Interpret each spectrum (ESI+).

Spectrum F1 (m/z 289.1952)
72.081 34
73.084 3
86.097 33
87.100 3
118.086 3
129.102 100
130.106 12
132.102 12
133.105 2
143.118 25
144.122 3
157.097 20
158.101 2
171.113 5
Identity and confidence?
Best ion formula, uncertain: C13H26N3O4+. The selected precursor is its M+1 isotope peak. Eluted at 124 s.

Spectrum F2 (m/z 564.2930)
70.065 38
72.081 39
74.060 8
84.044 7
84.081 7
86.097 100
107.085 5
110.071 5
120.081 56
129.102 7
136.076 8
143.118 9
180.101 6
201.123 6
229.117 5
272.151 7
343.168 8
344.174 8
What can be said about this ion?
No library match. No formula scored well. By mass alone: 143.118 C7H15N2O+, 136.076 C8H10NO+, 129.102 C6H13N2O+, 120.081 C8H10N+, 110.071 C5H8N3+, 107.085 C8H11+, 86.097 C5H12N+, 84.081 C5H10N+, 84.044 C4H6NO+, 74.060 C3H8NO+, 72.081 C4H10N+, 70.065 C4H8N+. Possible markers: 120.081 (phenylalanine immonium), 86.097 (leucine or isoleucine immonium), 70.065 (proline immonium). Eluted at 210 s.

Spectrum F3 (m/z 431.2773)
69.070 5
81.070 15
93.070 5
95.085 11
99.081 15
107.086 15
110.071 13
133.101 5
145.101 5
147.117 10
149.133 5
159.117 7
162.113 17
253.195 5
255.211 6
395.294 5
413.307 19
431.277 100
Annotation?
C24H40NaO5+; most likely C24H40O5 as [M+Na]+. No structure assigned. Likely class: Steroids and steroid derivatives. Eluted at 270 s.
Chance of each structure for C24H40O5 [M+Na]+: cholic acid, CC(CCC(=O)O)C1CCC2C3C(O)CC4CC(O)CCC4(C)C3CC(O)C12C (0.21); CC(C(=O)OCCO)C1CCC2C3C(O)CC4CC(O)CCC4(C)C3CCC12C (0.05); 3alpha,11beta,12beta-Trihydroxy-5beta-cholan-24-oic Acid, CC(CCC(=O)O)C1CCC2C3CCC4CC(O)CCC4(C)C3C(O)C(O)C12C (0.04); 6a,12a-Dihydroxylithocholic acid, CC(CCC(=O)O)C1CCC2C3CC(O)C4CC(O)CCC4(C)C3CC(O)C12C (0.04); 1,3,12-Trihydroxycholan-24-oic acid, CC(CCC(=O)O)C1CCC2C3CCC4CC(O)CC(O)C4(C)C3CC(O)C12C (0.03); something else (0.63)
Fragment ions: 431.277 C24H40NaO5+ precursor; 255.211 C19H27+; 159.117 C12H15+; 149.133 C11H17+; 147.117 C11H15+; 145.101 C11H13+; 133.101 C10H13+; 107.086 C8H11+; 99.081 C6H11O+; 95.085 C7H11+; 93.070 C7H9+; 81.070 C6H9+; 69.070 C5H9+

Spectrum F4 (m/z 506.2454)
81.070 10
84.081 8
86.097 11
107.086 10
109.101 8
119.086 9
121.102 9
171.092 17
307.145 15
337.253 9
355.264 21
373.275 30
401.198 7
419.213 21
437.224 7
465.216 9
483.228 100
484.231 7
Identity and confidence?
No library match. No formula scored well. By mass alone: 171.092 C11H11N2+, 121.102 C9H13+, 119.086 C9H11+, 109.101 C8H13+, 107.086 C8H11+, 86.097 C5H12N+, 84.081 C5H10N+, 81.070 C6H9+. Eluted at 240 s.

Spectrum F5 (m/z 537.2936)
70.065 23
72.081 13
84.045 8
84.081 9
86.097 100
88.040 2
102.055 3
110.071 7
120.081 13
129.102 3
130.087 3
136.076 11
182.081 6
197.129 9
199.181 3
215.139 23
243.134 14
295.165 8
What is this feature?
C26H41N4O8+; most likely C26H40N4O8 as [M+H]+. No structure assigned. Eluted at 168 s.
Fragment ions: 295.165 C15H23N2O4+; 243.134 C11H19N2O4+; 215.139 C10H19N2O3+; 197.129 C10H17N2O2+; 182.081 C9H12NO3+; 136.076 C8H10NO+; 120.081 C8H10N+; 110.071 C5H8N3+; 86.097 C5H12N+; 84.081 C5H10N+; 84.045 C4H6NO+; 72.081 C4H10N+; 70.065 C4H8N+

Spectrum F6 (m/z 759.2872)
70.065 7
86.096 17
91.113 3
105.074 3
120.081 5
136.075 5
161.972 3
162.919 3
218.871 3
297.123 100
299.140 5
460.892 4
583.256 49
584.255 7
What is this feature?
Best ion formula, uncertain: C39H43N4O12+. Likely class: Tetrapyrroles and derivatives. Eluted at 269 s.
Fragment ions: 584.255 C37H34N3O4+; 583.256 C33H35N4O6+; 299.140 C17H19N2O3+; 297.123 C17H17N2O3+; 136.075 C8H10NO+; 120.081 C8H10N+; 86.096 C5H12N+; 70.065 C4H8N+

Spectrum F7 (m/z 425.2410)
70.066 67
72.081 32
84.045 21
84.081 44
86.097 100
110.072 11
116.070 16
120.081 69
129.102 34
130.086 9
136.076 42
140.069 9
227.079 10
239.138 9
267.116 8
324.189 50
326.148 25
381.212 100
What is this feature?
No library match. No formula scored well. By mass alone: 130.086 C6H12NO2+, 129.102 C6H13N2O+, 120.081 C8H10N+, 116.070 C5H10NO2+, 86.097 C5H12N+, 84.081 C5H10N+, 84.045 C4H6NO+, 72.081 C4H10N+, 70.066 C4H8N+. Possible markers: 120.081 (phenylalanine immonium), 86.097 (leucine or isoleucine immonium), 84.081 (lysine or pipecolate immonium). Eluted at 175 s.

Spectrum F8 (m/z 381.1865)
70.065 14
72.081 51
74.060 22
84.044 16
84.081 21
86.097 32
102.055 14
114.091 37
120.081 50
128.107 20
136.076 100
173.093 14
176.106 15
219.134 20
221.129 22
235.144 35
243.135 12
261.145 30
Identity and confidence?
C15H29N2O9+; most likely C15H28N2O9 as [M+H]+. No structure assigned. This scan alone may not settle the call. Eluted at 33 s.
Fragment ions: 261.145 C11H21N2O5+; 243.135 C11H19N2O4+; 235.144 C13H19N2O2+; 221.129 C12H17N2O2+; 219.134 C9H19N2O4+; 176.106 C11H14NO+; 173.093 C7H13N2O3+; 136.076 C8H10NO+; 128.107 C7H14NO+; 120.081 C8H10N+; 114.091 C6H12NO+; 102.055 C4H8NO2+; 86.097 C5H12N+; 84.081 C5H10N+; 84.044 C4H6NO+; 74.060 C3H8NO+; 72.081 C4H10N+; 70.065 C4H8N+

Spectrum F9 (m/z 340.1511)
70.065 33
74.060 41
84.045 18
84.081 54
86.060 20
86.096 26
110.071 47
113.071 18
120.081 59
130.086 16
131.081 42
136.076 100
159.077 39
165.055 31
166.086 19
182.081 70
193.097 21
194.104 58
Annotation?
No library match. Ranked ion formulas (unconfirmed): C15H22N3O6+ (score 0.13, explains 90%). By mass alone: 159.077 C6H11N2O3+, 136.076 C8H10NO+, 131.081 C5H11N2O2+, 120.081 C8H10N+, 113.071 C5H9N2O+, 110.071 C5H8N3+, 86.096 C5H12N+, 86.060 C4H8NO+, 84.081 C5H10N+, 84.045 C4H6NO+, 74.060 C3H8NO+, 70.065 C4H8N+. Possible markers: 136.076 (tyrosine immonium), 120.081 (phenylalanine immonium), 110.071 (histidine immonium). Eluted at 29 s.

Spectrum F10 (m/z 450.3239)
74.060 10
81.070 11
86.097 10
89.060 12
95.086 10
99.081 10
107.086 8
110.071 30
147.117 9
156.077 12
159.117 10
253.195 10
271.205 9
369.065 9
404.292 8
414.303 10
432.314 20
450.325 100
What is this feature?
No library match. Ranked ion formulas (unconfirmed): C25H45N3O2P+ (score 0.11, explains 91%). Losses from the precursor: H2O to 432.314, 2 H2O to 414.303. By mass alone: 159.117 C12H15+, 156.077 C6H10N3O2+, 147.117 C11H15+, 110.071 C5H8N3+, 107.086 C8H11+, 99.081 C6H11O+, 95.086 C7H11+, 89.060 C4H9O2+, 86.097 C5H12N+, 81.070 C6H9+, 74.060 C3H8NO+. Possible markers: 110.071 (histidine immonium), 89.060 (polyethylene glycol unit), 86.097 (leucine or isoleucine immonium). Eluted at 229 s.

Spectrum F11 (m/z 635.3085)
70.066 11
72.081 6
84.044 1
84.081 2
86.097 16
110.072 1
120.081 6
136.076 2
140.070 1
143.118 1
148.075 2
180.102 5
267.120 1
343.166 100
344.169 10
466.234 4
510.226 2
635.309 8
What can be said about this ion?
Best ion formula, uncertain: C34H43N4O8+. This scan alone may not settle the call. Eluted at 208 s.
Fragment ions: 635.309 C34H43N4O8+ precursor; 343.166 C19H23N2O4+; 180.102 C10H14NO2+; 120.081 C8H10N+; 86.097 C5H12N+; 72.081 C4H10N+; 70.066 C4H8N+

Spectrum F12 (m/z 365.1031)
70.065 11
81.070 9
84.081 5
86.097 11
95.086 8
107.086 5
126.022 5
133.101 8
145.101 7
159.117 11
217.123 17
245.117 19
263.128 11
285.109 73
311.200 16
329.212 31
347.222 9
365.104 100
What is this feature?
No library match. No formula scored well. By mass alone: 159.117 C12H15+, 145.101 C11H13+, 133.101 C10H13+, 107.086 C8H11+, 95.086 C7H11+, 86.097 C5H12N+, 84.081 C5H10N+, 81.070 C6H9+, 70.065 C4H8N+. Possible markers: 86.097 (leucine or isoleucine immonium), 70.065 (proline immonium). Eluted at 203 s.

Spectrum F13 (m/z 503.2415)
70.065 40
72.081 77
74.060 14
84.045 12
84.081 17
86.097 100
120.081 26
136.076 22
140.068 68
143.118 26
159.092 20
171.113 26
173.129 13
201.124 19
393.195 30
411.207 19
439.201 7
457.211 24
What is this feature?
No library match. No formula scored well. By mass alone: 173.129 C8H17N2O2+, 159.092 C10H11N2+, 143.118 C7H15N2O+, 136.076 C8H10NO+, 120.081 C8H10N+, 86.097 C5H12N+, 84.081 C5H10N+, 84.045 C4H6NO+, 74.060 C3H8NO+, 72.081 C4H10N+, 70.065 C4H8N+. Possible markers: 159.092 (tryptophan immonium), 136.076 (tyrosine immonium), 120.081 (phenylalanine immonium). Eluted at 184 s.

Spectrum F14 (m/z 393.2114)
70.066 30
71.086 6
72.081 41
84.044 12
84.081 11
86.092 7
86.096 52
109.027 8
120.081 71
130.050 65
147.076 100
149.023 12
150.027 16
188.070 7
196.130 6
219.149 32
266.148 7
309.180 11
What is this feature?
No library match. No formula scored well. By mass alone: 147.076 C5H11N2O3+, 130.050 C5H8NO3+, 120.081 C8H10N+, 86.096 C5H12N+, 84.081 C5H10N+, 84.044 C4H6NO+, 72.081 C4H10N+, 71.086 C5H11+, 70.066 C4H8N+. Possible markers: 120.081 (phenylalanine immonium), 86.096 (leucine or isoleucine immonium), 70.066 (proline immonium). Eluted at 50 s.

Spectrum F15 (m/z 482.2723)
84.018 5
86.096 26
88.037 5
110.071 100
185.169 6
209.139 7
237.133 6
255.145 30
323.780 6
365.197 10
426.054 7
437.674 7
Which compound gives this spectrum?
Best ion formula, uncertain: C21H36N7O6+. Eluted at 104 s.
Fragment ions: 255.145 C11H19N4O3+; 237.133 C10H21O6+; 110.071 C5H8N3+; 86.096 C5H12N+

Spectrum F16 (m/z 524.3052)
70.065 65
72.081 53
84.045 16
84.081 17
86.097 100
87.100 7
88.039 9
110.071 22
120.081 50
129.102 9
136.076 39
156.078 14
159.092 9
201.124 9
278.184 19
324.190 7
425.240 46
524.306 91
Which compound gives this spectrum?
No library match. No formula scored well. By mass alone: 159.092 C10H11N2+, 136.076 C8H10NO+, 129.102 C6H13N2O+, 120.081 C8H10N+, 110.071 C5H8N3+, 88.039 C3H6NO2+, 86.097 C5H12N+, 84.081 C5H10N+, 84.045 C4H6NO+, 72.081 C4H10N+, 70.065 C4H8N+. Possible markers: 136.076 (tyrosine immonium), 120.081 (phenylalanine immonium), 110.071 (histidine immonium). Eluted at 171 s.

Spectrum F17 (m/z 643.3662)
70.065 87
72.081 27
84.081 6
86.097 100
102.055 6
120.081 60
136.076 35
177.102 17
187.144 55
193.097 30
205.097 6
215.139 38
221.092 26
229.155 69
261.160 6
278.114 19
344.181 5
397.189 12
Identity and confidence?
Best ion formula, uncertain: C29H51N6O10+. Another ion of the same compound would help confirm this. Eluted at 182 s.
Fragment ions: 344.181 C15H26N3O6+; 278.114 C13H16N3O4+; 261.160 C15H21N2O2+; 229.155 C11H21N2O3+; 221.092 C11H13N2O3+; 215.139 C10H19N2O3+; 205.097 C11H13N2O2+; 193.097 C10H13N2O2+; 187.144 C9H19N2O2+; 177.102 C10H13N2O+; 136.076 C8H10NO+; 120.081 C8H10N+; 102.055 C4H8NO2+; 86.097 C5H12N+; 84.081 C5H10N+; 72.081 C4H10N+; 70.065 C4H8N+

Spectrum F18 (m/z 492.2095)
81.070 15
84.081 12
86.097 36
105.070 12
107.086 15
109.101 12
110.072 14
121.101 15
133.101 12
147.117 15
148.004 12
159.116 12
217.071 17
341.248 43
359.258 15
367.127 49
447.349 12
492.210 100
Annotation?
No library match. No formula scored well. By mass alone: 147.117 C11H15+, 133.101 C10H13+, 121.101 C9H13+, 109.101 C8H13+, 107.086 C8H11+, 105.070 C8H9+, 86.097 C5H12N+, 84.081 C5H10N+, 81.070 C6H9+. Possible markers: 86.097 (leucine or isoleucine immonium), 84.081 (lysine or pipecolate immonium). Eluted at 240 s.

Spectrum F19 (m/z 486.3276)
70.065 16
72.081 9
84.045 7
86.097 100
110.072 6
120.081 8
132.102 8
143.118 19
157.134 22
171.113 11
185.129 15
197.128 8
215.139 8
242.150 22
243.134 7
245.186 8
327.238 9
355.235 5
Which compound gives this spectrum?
C23H44N5O6+; most likely C23H43N5O6 as [M+H]+. No structure assigned. Eluted at 198 s.
Fragment ions: 355.235 C17H31N4O4+; 245.186 C12H25N2O3+; 243.134 C11H19N2O4+; 242.150 C11H20N3O3+; 215.139 C10H19N2O3+; 185.129 C9H17N2O2+; 171.113 C8H15N2O2+; 157.134 C8H17N2O+; 143.118 C7H15N2O+; 132.102 C6H14NO2+; 120.081 C8H10N+; 110.072 C5H8N3+; 86.097 C5H12N+; 84.045 C4H6NO+; 72.081 C4H10N+; 70.065 C4H8N+

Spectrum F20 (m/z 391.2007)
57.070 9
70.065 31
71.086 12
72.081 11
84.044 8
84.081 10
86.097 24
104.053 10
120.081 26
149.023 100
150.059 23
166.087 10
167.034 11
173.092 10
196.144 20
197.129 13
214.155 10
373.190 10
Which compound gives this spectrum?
Tentatively Gln-Leu-Met, CSCCC(NC(=O)C(CC(C)C)NC(=O)C(N)CCC(N)=O)C(=O)O or a related isomer (C16H30N4O5S, [M+H]+). Likely class: Polypeptides. Eluted at 124 s.
Chance of each structure for C16H30N4O5S [M+H]+: Gln-Leu-Met, CSCCC(NC(=O)C(CC(C)C)NC(=O)C(N)CCC(N)=O)C(=O)O (0.17); Gln-Ile-Met, CCC(C)C(NC(=O)C(N)CCC(N)=O)C(=O)NC(CCSC)C(=O)O (0.14); something else (0.69)
Fragment ions: 373.190 C16H29N4O4S+; 214.155 C10H20N3O2+; 197.129 C10H17N2O2+; 196.144 C10H18N3O+; 173.092 C7H13N2O3+; 167.034 C8H7O4+; 166.087 C9H12NO2+; 150.059 C5H12NO2S+; 149.023 C8H5O3+; 120.081 C8H10N+; 104.053 C4H10NS+; 86.097 C5H12N+; 84.081 C5H10N+; 84.044 C4H6NO+; 72.081 C4H10N+; 71.086 C5H11+; 70.065 C4H8N+; 57.070 C4H9+

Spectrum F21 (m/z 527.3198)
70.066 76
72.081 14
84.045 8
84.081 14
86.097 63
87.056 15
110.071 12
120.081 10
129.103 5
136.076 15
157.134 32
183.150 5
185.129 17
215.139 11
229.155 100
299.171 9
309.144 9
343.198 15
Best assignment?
Best ion formula, uncertain: C24H43N6O7+. Eluted at 162 s.
Fragment ions: 343.198 C15H27N4O5+; 299.171 C13H23N4O4+; 229.155 C11H21N2O3+; 215.139 C10H19N2O3+; 185.129 C9H17N2O2+; 183.150 C10H19N2O+; 157.134 C8H17N2O+; 136.076 C8H10NO+; 129.103 C6H13N2O+; 120.081 C8H10N+; 110.071 C5H8N3+; 87.056 C3H7N2O+; 86.097 C5H12N+; 84.081 C5H10N+; 84.045 C4H6NO+; 72.081 C4H10N+; 70.066 C4H8N+

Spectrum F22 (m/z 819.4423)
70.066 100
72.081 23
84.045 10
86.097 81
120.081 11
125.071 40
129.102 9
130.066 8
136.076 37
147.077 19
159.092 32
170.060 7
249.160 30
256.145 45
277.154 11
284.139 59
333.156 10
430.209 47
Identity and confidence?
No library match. No formula scored well. By mass alone: 159.092 C10H11N2+, 147.077 C5H11N2O3+, 136.076 C8H10NO+, 130.066 C9H8N+, 125.071 C6H9N2O+, 120.081 C8H10N+, 86.097 C5H12N+, 84.045 C4H6NO+, 72.081 C4H10N+, 70.066 C4H8N+. Possible markers: 159.092 (tryptophan immonium), 136.076 (tyrosine immonium), 86.097 (leucine or isoleucine immonium). Eluted at 222 s.

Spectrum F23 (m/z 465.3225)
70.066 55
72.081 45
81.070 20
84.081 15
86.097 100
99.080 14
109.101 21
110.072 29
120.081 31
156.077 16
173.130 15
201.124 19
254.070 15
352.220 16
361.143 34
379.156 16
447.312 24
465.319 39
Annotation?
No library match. Ranked ion formulas (unconfirmed): C28H41N4O2+ (score 0.14, explains 74%). Losses from the precursor: H2O to 447.312. By mass alone: 120.081 C8H10N+, 109.101 C8H13+, 99.080 C6H11O+, 86.097 C5H12N+, 84.081 C5H10N+, 81.070 C6H9+, 72.081 C4H10N+, 70.066 C4H8N+. Possible markers: 120.081 (phenylalanine immonium), 86.097 (leucine or isoleucine immonium), 70.066 (proline immonium). Eluted at 196 s.

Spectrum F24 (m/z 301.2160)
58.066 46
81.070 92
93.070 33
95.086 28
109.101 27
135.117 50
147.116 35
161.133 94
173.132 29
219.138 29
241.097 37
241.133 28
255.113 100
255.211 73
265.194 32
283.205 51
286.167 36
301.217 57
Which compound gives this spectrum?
The ion is C20H29O2+. Eluted at 225 s.
Fragment ions: 301.217 C20H29O2+ precursor; 283.205 C20H27O+; 255.211 C19H27+; 219.138 C14H19O2+; 173.132 C13H17+; 161.133 C12H17+; 147.116 C11H15+; 135.117 C10H15+; 109.101 C8H13+; 95.086 C7H11+; 93.070 C7H9+; 81.070 C6H9+

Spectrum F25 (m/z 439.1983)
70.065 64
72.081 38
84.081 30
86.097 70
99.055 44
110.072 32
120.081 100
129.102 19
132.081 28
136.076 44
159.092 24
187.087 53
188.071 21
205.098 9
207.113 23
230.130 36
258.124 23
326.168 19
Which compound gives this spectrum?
Tentatively NC(Cc1ccccc1)C(=O)NC(CO)C(=O)NC(Cc1c[nH]c2ccccc12)C(=O)O or a related isomer (C23H26N4O5, [M+H]+). Eluted at 171 s.
Chance of each structure for C23H26N4O5 [M+H]+: NC(CO)C(=O)NC(Cc1ccccc1)C(=O)NC(Cc1c[nH]c2ccccc12)C(=O)O (0.11); NC(Cc1ccccc1)C(=O)NC(CO)C(=O)NC(Cc1c[nH]c2ccccc12)C(=O)O (0.11); something else (0.78)
Fragment ions: 258.124 C14H16N3O2+; 230.130 C13H16N3O+; 207.113 C11H15N2O2+; 188.071 C11H10NO2+; 187.087 C11H11N2O+; 159.092 C10H11N2+; 136.076 C8H10NO+; 132.081 C9H10N+; 129.102 C6H13N2O+; 120.081 C8H10N+; 110.072 C5H8N3+; 99.055 C4H7N2O+; 86.097 C5H12N+; 84.081 C5H10N+; 72.081 C4H10N+; 70.065 C4H8N+
